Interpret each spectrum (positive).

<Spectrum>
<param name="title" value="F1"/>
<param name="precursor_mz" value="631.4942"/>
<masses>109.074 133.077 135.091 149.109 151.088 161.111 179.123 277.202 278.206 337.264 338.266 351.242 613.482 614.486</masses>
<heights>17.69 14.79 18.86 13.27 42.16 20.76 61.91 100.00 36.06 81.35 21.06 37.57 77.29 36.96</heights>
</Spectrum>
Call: Neutral losses: H2O to 613.482. Small ions: 135.091 C8H11N2+. RT = 7.4 min

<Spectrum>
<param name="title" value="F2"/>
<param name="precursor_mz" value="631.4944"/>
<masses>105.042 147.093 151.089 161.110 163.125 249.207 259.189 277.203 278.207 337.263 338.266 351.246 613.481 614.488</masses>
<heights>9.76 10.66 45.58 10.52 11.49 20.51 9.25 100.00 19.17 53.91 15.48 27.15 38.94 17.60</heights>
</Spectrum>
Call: Neutral losses: H2O to 613.481. RT = 7.4 min

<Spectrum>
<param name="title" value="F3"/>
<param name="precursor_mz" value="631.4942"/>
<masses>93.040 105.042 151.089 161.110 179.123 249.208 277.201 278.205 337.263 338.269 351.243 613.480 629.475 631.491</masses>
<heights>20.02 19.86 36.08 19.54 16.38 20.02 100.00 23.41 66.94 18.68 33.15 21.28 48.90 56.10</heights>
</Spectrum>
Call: Neutral losses: H2O to 613.480. RT = 7.4 min

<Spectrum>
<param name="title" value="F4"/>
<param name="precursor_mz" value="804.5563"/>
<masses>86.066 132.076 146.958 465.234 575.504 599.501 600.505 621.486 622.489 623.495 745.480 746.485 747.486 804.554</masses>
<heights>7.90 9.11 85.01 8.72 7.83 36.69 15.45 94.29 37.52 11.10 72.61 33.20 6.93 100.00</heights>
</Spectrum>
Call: Neutral losses: C3H9N to 745.480. Tentatively the lipid PC 36:4 (C44H80NO8P, [M+Na]+). This scan alone may not settle the call. Confidence 0.53. RT = 7.4 min

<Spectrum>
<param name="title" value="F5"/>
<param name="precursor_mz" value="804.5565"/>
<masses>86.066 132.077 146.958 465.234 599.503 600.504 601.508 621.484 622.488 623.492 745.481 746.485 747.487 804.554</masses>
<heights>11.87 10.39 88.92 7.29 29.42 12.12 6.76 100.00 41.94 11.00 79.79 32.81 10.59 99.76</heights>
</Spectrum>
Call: Neutral losses: C3H9N to 745.481. Tentatively the lipid PC 36:4 (C44H80NO8P, [M+Na]+). This scan alone may not settle the call. Confidence 0.50. RT = 7.5 min

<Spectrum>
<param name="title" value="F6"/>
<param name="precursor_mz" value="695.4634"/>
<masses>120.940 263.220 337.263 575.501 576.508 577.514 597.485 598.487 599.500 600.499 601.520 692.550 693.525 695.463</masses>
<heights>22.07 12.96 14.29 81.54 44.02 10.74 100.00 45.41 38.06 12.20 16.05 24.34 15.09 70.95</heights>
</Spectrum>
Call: Neutral losses: H3PO4 to 597.485. Likely the lipid PA 34:2 (C37H69O8P, [M+Na]+). Confidence 0.88. RT = 7.5 min

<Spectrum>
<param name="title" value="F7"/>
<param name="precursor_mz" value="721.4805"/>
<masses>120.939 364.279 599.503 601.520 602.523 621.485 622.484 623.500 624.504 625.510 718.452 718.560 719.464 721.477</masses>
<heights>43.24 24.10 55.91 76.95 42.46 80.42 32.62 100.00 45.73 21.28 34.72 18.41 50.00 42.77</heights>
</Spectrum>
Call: Neutral losses: H3PO4 to 623.500. Ion formula probably C39H71NaO8P+. Confidence 0.55. RT = 7.5 min

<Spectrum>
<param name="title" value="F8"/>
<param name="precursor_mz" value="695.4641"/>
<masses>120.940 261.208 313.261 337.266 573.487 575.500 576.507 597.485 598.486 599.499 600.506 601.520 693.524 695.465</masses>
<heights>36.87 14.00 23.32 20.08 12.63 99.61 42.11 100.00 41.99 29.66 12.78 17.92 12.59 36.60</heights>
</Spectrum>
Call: Neutral losses: H3PO4 to 597.485. Likely the lipid PA 34:2 (C37H69O8P, [M+Na]+). Confidence 0.87. RT = 7.5 min

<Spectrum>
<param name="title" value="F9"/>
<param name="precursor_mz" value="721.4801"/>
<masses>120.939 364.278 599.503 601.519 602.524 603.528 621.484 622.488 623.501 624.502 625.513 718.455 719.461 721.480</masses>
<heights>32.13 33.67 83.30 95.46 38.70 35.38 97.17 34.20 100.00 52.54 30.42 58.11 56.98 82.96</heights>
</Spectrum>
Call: Neutral losses: H3PO4 to 623.501. Ion formula probably C39H71NaO8P+. RT = 7.5 min

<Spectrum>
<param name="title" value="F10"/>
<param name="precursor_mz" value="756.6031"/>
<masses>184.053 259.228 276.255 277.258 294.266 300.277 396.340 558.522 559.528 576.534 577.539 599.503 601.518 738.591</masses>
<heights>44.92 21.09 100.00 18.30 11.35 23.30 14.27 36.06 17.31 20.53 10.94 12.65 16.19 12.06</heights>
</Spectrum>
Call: Neutral losses: H2O to 738.591. Ion formula probably C43H82NO9+. This scan alone may not settle the call. RT = 7.5 min

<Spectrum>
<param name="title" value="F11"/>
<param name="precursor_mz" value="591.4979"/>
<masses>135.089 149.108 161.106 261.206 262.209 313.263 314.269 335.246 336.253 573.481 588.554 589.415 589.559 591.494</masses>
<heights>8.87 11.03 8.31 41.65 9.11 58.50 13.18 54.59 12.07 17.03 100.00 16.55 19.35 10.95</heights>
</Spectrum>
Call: Small ions: 161.106 C10H13N2+. RT = 7.6 min

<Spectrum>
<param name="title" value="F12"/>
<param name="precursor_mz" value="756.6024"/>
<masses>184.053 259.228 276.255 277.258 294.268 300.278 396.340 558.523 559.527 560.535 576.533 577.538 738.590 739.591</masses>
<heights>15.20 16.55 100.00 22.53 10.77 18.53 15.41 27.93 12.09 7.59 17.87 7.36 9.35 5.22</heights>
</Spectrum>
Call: Ion formula probably C43H82NO9+. This scan alone may not settle the call. RT = 7.6 min

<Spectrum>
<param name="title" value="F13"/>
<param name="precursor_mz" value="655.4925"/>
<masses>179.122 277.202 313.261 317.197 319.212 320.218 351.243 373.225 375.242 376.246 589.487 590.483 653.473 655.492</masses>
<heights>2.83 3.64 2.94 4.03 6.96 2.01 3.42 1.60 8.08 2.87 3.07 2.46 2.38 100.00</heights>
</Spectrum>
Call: Unassigned. RT = 7.6 min

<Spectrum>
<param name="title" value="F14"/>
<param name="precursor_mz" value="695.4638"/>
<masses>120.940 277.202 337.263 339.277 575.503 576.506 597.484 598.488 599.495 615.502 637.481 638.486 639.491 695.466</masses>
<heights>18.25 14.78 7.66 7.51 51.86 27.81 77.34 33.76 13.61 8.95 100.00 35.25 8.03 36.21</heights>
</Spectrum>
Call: Neutral losses: H3PO4 to 597.484. The ion is C37H69NaO8P+. RT = 7.7 min

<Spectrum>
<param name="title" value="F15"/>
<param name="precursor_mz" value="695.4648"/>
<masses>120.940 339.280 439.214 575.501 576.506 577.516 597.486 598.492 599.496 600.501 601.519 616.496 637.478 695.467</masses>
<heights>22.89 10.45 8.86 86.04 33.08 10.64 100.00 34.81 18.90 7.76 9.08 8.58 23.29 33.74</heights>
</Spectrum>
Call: Neutral losses: H3PO4 to 597.486. Likely the lipid PA 34:2 (C37H69O8P, [M+Na]+). Confidence 0.88. RT = 7.7 min

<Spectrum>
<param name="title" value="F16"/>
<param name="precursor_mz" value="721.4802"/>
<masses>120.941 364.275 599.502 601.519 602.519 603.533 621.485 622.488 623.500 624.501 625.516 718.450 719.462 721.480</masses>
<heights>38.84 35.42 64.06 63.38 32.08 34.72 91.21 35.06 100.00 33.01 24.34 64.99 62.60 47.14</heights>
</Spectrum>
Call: Neutral losses: H3PO4 to 623.500. Likely the lipid PA 36:3 (C39H71O8P, [M+Na]+). RT = 7.7 min

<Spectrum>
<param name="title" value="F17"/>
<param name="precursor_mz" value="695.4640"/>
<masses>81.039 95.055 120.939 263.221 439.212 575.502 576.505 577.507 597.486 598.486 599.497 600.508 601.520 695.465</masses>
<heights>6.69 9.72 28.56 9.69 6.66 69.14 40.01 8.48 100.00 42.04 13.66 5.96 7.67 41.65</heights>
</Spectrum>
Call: Neutral losses: H3PO4 to 597.486. Likely the lipid PA 34:2 (C37H69O8P, [M+Na]+). Confidence 0.89. RT = 7.7 min

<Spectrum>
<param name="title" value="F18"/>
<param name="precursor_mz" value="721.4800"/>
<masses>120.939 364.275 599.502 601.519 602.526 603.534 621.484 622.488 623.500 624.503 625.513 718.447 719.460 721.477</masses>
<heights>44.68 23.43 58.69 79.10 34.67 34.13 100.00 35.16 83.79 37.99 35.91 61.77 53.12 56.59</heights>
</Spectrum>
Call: Neutral losses: H3PO4 to 623.500. Ion formula probably C39H71NaO8P+. RT = 7.7 min

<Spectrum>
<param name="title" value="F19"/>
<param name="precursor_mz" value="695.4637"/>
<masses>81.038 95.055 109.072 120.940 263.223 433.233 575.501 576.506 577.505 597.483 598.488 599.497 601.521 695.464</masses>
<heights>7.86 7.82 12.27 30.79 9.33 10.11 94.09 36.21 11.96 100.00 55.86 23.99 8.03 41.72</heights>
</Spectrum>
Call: Neutral losses: H3PO4 to 597.483. Likely the lipid PA 34:2 (C37H69O8P, [M+Na]+). Confidence 0.89. RT = 7.8 min

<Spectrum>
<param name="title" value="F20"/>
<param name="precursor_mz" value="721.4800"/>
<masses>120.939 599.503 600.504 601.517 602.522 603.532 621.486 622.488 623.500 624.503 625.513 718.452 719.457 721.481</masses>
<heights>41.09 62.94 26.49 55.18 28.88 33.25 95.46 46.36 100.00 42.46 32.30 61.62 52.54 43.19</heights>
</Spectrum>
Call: Neutral losses: H3PO4 to 623.500. Ion formula probably C39H71NaO8P+. RT = 7.8 min

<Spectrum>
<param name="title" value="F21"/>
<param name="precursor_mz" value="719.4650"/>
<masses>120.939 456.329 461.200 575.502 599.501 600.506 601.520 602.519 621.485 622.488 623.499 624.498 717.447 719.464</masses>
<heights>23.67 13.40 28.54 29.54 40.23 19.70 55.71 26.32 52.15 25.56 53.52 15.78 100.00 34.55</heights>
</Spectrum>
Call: Neutral losses: H3PO4 to 621.485. Ion formula probably C39H69NaO8P+. RT = 7.8 min

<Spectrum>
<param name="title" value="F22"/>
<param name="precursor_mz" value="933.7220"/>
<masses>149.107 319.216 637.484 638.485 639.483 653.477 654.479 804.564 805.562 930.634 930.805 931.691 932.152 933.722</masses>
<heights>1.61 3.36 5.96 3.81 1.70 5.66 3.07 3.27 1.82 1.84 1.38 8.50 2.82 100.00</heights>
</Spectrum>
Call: Small ions: 149.107 C9H13N2+. RT = 7.8 min

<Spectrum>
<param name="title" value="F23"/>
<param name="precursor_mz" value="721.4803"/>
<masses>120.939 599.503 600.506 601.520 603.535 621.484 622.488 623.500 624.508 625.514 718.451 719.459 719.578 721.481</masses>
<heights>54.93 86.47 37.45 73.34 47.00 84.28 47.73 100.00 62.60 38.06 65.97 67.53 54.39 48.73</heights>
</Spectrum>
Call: Neutral losses: H3PO4 to 623.500. Ion formula probably C39H71NaO8P+. Confidence 0.55. RT = 7.9 min

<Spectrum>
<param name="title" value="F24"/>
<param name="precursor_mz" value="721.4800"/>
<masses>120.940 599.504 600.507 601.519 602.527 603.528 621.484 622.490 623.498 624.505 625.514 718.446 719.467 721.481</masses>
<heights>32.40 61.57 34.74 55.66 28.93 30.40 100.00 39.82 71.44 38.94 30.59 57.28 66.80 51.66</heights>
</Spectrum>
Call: Ion formula probably C39H71NaO8P+. Confidence 0.55. RT = 7.9 min

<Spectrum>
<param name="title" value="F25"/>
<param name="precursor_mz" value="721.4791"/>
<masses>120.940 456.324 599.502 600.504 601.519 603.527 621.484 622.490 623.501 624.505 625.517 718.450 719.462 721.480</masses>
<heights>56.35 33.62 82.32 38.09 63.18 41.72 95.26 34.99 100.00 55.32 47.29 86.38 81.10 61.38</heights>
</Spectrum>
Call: Neutral losses: H3PO4 to 623.501. Likely the lipid PA 36:3 (C39H71O8P, [M+Na]+). RT = 7.9 min

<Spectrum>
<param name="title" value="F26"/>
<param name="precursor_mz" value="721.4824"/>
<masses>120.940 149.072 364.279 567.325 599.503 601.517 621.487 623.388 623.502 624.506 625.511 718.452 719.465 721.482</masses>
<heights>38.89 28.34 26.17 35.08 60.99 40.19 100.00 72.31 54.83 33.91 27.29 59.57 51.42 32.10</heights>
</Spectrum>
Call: Neutral losses: H3PO4 to 623.502. Ion formula probably C39H71NaO8P+. RT = 8.0 min

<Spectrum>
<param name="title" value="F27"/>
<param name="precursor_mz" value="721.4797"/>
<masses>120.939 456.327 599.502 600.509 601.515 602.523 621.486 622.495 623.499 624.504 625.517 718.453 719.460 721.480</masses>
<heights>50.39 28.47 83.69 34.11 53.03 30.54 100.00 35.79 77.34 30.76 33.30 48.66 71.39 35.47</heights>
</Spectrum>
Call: Neutral losses: H3PO4 to 623.499. Ion formula probably C39H71NaO8P+. RT = 8.0 min

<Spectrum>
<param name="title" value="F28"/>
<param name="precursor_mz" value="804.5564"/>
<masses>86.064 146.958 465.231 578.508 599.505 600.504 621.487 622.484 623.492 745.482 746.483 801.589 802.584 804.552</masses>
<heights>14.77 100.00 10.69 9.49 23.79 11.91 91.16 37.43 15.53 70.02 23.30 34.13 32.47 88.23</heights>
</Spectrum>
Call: Neutral losses: C3H9N to 745.482. Ion formula probably C44H80NNaO8P+. This scan alone may not settle the call. RT = 8.1 min

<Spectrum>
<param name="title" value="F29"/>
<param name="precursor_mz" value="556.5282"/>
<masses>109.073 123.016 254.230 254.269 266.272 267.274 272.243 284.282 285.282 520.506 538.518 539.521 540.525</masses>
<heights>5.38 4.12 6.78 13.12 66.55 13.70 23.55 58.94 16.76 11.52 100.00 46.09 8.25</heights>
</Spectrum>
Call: Neutral losses: H2O to 538.518, 2 H2O to 520.506. RT = 8.1 min

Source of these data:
Organism: Amanita constricta
Instrument: impact HD
Study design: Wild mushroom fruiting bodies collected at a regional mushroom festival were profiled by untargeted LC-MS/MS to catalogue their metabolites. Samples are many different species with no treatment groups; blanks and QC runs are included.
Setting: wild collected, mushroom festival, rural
Material: mushroom fruiting body tissue
Extract: methanol
Study: Mount Pisgah Mushrooms 2019 Samples
Keywords: Mushrooms, Mount Pisgah
MassIVE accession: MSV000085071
